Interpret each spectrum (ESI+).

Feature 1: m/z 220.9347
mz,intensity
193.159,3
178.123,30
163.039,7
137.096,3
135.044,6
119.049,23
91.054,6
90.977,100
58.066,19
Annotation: Likely inorganic or metal-containing ion. This scan alone may not settle the call. (p = 0.76). Observed at 0.1 min.

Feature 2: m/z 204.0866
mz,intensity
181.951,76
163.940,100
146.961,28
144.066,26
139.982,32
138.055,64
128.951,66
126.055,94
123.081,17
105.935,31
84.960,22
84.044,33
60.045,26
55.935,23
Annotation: Ion formula C8H14NO5+; adduct and structure open. This scan alone may not settle the call. Some main peaks are unassigned, so the spectrum may be mixed. Observed at 0.1 min.

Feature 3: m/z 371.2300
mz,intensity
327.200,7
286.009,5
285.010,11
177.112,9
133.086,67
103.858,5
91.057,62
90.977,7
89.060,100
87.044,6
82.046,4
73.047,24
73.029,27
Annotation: Tentatively Octaethylene glycol, OCCOCCOCCOCCOCCOCCOCCOCCO (C16H34O9, [M+H]+). Likely class: Organooxygen compounds. (p = 0.51). Observed at 0.2 min.
Fragment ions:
- 327.200 C14H31O8+ loss of C2H4O
- 177.112 C8H17O4+
- 133.086 C6H13O3+
- 89.060 C4H9O2+
- 87.044 C4H7O2+
- 73.029 C3H5O2+
Possible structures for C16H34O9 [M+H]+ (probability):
- Octaethylene glycol, OCCOCCOCCOCCOCCOCCOCCOCCO (0.51)
- not listed (0.49)

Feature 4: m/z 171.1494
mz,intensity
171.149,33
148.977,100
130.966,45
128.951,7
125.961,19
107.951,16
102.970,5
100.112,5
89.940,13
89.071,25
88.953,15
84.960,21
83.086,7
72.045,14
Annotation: Best ion formula, uncertain: C9H19N2O+. Some main peaks are unassigned, so the spectrum may be mixed. Observed at 0.2 min.

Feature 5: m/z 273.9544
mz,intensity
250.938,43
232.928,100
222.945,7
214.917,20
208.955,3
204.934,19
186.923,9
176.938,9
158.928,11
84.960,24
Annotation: Likely inorganic or metal-containing ion. (p = 0.80). Observed at 0.2 min.

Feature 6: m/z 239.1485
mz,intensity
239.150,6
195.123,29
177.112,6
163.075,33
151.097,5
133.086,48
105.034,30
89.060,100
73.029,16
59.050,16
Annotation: Likely pentaethylene glycol, OCCOCCOCCOCCOCCO or a close isomer (C10H22O6, [M+H]+). Likely class: Organooxygen compounds. (p = 0.73). Observed at 0.2 min.
Fragment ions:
- 239.150 C10H23O6+ (precursor)
- 195.123 C8H19O5+ loss of C2H4O
- 177.112 C8H17O4+ loss of C2H6O2
- 151.097 C6H15O4+ loss of C4H8O2
- 133.086 C6H13O3+
- 105.034 C7H5O+
- 89.060 C4H9O2+
- 73.029 C3H5O2+
- 59.050 C3H7O+
Possible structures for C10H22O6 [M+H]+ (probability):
- pentaethylene glycol, OCCOCCOCCOCCOCCO (0.46)
- not listed (0.54)

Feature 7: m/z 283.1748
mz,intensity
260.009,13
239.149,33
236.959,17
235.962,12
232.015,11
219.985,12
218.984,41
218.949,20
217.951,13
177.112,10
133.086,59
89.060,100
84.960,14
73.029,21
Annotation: Tentatively Hexaethylene glycol, OCCOCCOCCOCCOCCOCCO (C12H26O7, [M+H]+). Likely class: Organooxygen compounds. (p = 0.58). Observed at 0.2 min.
Fragment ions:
- 239.149 C10H23O6+ loss of C2H4O
- 177.112 C8H17O4+
- 133.086 C6H13O3+
- 89.060 C4H9O2+
- 73.029 C3H5O2+
Possible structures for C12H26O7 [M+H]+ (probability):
- Hexaethylene glycol, OCCOCCOCCOCCOCCOCCO (0.58)
- not listed (0.42)

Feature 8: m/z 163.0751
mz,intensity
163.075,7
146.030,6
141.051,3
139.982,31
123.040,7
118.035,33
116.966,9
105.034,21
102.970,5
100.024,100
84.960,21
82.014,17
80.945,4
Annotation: Best ion formula, uncertain: C10H11O2+. May be an in-source fragment. Some main peaks are unassigned, so the spectrum may be mixed. Observed at 0.2 min.

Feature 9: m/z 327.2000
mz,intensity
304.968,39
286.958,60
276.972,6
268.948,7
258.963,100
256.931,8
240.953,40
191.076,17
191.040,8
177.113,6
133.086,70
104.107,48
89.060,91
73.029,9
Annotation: Best ion formula, uncertain: C14H31O8+. This scan alone may not settle the call. Some main peaks are unassigned, so the spectrum may be mixed. Observed at 0.2 min.

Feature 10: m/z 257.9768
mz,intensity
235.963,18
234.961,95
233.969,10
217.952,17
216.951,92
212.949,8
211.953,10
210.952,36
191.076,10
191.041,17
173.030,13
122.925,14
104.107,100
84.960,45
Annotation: Likely inorganic or metal-containing ion. This scan alone may not settle the call. (p = 0.78). Observed at 0.2 min.

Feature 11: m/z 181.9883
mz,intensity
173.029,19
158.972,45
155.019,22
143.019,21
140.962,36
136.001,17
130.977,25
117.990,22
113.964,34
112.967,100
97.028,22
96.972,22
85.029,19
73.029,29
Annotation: Likely inorganic or metal-containing ion. This scan alone may not settle the call. (p = 0.78). Observed at 0.3 min.

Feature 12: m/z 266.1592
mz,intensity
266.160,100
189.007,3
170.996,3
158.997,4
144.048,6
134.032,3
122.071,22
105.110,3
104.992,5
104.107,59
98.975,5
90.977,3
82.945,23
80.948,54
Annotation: Best ion formula, uncertain: C11H24NO6+. This scan alone may not settle the call. Observed at 0.3 min.

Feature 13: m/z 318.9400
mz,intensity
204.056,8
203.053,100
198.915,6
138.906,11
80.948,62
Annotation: Likely inorganic or metal-containing ion. (p = 0.80). Observed at 0.3 min.

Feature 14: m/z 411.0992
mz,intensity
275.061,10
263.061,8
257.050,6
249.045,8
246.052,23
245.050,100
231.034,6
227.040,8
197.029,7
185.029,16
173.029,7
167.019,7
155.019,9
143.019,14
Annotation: Candidate ion formulas, none certain: C12H19N4O12+ 0.19. Observed at 0.3 min.

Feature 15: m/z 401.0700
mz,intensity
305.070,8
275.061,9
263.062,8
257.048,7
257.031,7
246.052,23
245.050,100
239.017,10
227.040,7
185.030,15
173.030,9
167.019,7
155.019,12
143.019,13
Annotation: Precursor loses C6H10O5 to 239.017. Candidate ion formulas, none certain: C10H18N4O11P+ 0.14. Observed at 0.3 min.

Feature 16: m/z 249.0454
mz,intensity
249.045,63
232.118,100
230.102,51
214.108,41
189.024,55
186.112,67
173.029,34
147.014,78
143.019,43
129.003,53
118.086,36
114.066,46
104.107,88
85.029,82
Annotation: Precursor loses C2H4O2 to 189.024. Observed at 0.3 min.

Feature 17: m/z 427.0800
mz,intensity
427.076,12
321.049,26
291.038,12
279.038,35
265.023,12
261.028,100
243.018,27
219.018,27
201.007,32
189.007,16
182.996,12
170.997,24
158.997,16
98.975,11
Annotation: Candidate ion formulas, none certain: C17H19N2O9S+ 0.60. The first would be C17H18N2O9S as [M+H]+. If C17H19N2O9S+: fragments: 321.049 C17H9N2O5+, 201.007 C4H9O7S+, 189.007 C3H9O7S+, 182.996 C4H7O6S+, 170.997 C3H7O6S+, 158.997 C2H7O6S+, 98.975 H3O4S+. Observed at 0.3 min.

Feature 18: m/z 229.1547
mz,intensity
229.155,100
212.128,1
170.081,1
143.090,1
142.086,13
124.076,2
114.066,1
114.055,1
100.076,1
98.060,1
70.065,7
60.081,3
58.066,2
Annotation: Likely Tmap, CC(C(=O)N1CCCC1C(=O)[O-])[N+](C)(C)C (C11H21N2O3, [M]+). Likely class: Carboxylic acids and derivatives. (p = 0.71). Observed at 0.4 min.
Fragment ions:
- 229.155 C11H21N2O3+ (precursor)
- 170.081 C8H12NO3+ loss of C3H9N
- 142.086 C7H12NO2+ loss of C4H9NO
- 124.076 C7H10NO+
- 114.055 C5H8NO2+
- 100.076 C5H10NO+
- 98.060 C5H8NO+
- 70.065 C4H8N+ pyrrolinium (proline/pyrrolidine immonium)
- 60.081 C3H10N+ protonated trimethylamine
- 58.066 C3H8N+
Possible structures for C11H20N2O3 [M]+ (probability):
- Tmap, CC(C(=O)N1CCCC1C(=O)[O-])[N+](C)(C)C (0.71)
- not listed (0.29)

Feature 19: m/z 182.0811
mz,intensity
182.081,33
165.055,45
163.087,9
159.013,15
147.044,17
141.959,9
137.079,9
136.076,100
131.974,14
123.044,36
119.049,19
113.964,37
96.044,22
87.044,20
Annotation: Tentatively Tyrosine, NC(Cc1ccc(O)cc1)C(=O)O (C9H11NO3, [M+H]+). (p = 0.67). Observed at 0.4 min.
Fragment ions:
- 182.081 C9H12NO3+ (precursor)
- 165.055 C9H9O3+ loss of NH3
- 147.044 C9H7O2+ loss of H2O + NH3
- 136.076 C8H10NO+ loss of CH2O2
- 123.044 C7H7O2+ loss of C2H5NO
- 119.049 C8H7O+ loss of CH5NO2
- 96.044 C5H6NO+ loss of C4H6O2
- 87.044 C4H7O2+ loss of C5H5NO
Possible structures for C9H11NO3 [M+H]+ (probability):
- Tyrosine, NC(Cc1ccc(O)cc1)C(=O)O (0.67)
- not listed (0.33)

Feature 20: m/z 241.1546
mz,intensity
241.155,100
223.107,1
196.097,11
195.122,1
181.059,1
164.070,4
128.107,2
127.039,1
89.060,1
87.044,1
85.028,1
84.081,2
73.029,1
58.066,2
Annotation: Best ion formula, uncertain: C12H21N2O3+. (p = 0.78). Observed at 0.4 min.
Fragment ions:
- 241.155 C12H21N2O3+ (precursor)
- 196.097 C10H14NO3+ loss of C2H7N
- 164.070 C9H10NO2+ loss of C3H11NO
- 128.107 C7H14NO+
- 127.039 C6H7O3+
- 87.044 C4H7O2+
- 85.028 C4H5O2+
- 84.081 C5H10N+
- 73.029 C3H5O2+
- 58.066 C3H8N+

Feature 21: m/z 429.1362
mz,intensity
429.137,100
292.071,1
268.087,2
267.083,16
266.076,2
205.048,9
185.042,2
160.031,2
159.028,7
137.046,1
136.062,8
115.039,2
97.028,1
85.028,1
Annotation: [M+Na]+ of C17H26O11; a weak lead is COc1cc(C(O)C(O)CO)cc(OC)c1OC1OC(CO)C(O)C(O)C1O or something close to it. (p = 0.64). Observed at 0.4 min.
Fragment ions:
- 429.137 C17H26NaO11+ (precursor)
- 267.083 C11H16NaO6+
- 266.076 C11H15NaO6+•
- 205.048 C9H10NaO4+
- 185.042 C6H10NaO5+
- 159.028 C6H7O5+
- 137.046 C4H9O5+
- 115.039 C5H7O3+
- 97.028 C5H5O2+
- 85.028 C4H5O2+
Possible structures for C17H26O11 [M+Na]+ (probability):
- COc1cc(C(O)C(O)CO)cc(OC)c1OC1OC(CO)C(O)C(O)C1O (0.64)
- not listed (0.36)

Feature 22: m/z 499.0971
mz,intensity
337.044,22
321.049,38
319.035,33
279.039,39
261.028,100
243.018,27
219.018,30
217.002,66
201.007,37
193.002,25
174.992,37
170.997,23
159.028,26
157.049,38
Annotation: Precursor loses C6H10O5 to 337.044, C6H12O6 to 319.035, C12H20O10 to 174.992. Candidate ion formulas, none certain: C19H25NaO12P+ 0.10. Observed at 0.4 min.

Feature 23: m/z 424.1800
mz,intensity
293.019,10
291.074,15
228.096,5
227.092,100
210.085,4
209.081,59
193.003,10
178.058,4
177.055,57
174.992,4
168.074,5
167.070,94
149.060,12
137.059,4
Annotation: [M+NH4]+ of C17H26O11; a weak lead is COc1cc(C(O)C(CO)OC2OC(CO)C(O)C(O)C2O)cc(OC)c1O or something close to it. (p = 0.51). Observed at 0.4 min.
Fragment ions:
- 291.074 C14H13NO6+•
- 227.092 C11H15O5+
- 209.081 C11H13O4+
- 177.055 C10H9O3+
- 167.070 C9H11O3+
- 149.060 C9H9O2+
- 137.059 C8H9O2+
Possible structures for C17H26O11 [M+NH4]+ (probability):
- COc1cc(C(O)C(O)CO)cc(OC)c1OC1OC(CO)C(O)C(O)C1O (0.15)
- COc1cc(C(O)C(CO)OC2OC(CO)C(O)C(O)C2O)cc(OC)c1O (0.13)
- COc1cc(C(OC2OC(CO)C(O)C(O)C2O)C(O)CO)cc(OC)c1O (0.12)
- COc1cc(C(O)C(O)COC2OC(CO)C(O)C(O)C2O)cc(OC)c1O (0.03)
- not listed (0.57)

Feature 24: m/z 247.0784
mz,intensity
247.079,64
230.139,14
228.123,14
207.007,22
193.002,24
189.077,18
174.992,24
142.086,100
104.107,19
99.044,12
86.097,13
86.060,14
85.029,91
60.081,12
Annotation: Small ions: 86.060 C4H8NO+, 85.029 C4H5O2+. Observed at 0.4 min.

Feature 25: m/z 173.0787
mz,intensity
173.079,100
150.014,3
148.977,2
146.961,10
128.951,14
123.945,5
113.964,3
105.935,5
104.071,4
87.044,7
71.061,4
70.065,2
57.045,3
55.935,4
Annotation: Small ions: 104.071 C4H10NO2+, 71.061 C3H7N2+, 70.065 C4H8N+, 57.045 C2H5N2+. Observed at 0.4 min.

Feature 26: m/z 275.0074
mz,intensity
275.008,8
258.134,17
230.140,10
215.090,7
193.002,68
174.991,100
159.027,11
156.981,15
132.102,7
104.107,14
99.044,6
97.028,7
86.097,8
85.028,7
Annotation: Likely metal adduct ion. This scan alone may not settle the call. (p = 0.87). Observed at 0.4 min.

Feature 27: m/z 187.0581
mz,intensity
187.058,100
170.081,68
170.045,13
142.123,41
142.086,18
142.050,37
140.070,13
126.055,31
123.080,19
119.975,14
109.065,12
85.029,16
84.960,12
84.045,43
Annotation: Small ions: 142.050 C6H8NO3+, 84.045 C4H6NO+. Observed at 0.4 min.

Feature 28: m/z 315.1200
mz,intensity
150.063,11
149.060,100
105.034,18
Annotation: Unassigned. Observed at 0.4 min.

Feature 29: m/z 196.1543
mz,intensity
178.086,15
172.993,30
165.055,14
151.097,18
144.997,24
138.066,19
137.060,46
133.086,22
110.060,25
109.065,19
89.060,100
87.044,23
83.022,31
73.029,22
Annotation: Best ion formula, uncertain: C8H22NO4+. Observed at 0.4 min.

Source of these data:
Sample origin: Homo sapiens
MS platform: Q Exactive
Extract: ethanol-water (9:1)
Material: oral cavity swab
Time: day 2
Method: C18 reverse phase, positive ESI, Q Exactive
